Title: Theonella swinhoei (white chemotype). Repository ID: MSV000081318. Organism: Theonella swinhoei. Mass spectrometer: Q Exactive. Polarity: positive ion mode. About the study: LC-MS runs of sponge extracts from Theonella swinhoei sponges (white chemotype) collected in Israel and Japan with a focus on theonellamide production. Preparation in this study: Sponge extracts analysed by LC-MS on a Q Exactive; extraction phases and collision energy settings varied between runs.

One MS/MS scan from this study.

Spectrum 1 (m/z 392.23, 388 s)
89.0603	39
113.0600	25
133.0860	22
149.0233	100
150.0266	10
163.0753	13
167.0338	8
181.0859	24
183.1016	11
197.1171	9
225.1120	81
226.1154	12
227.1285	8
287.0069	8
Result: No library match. Formula: undetermined. Fragments with one fitting formula: 113.0600 C6H9O2+, 89.0603 C4H9O2+. Often a marker: 89.0603 (polyethylene glycol unit); isomers are possible.
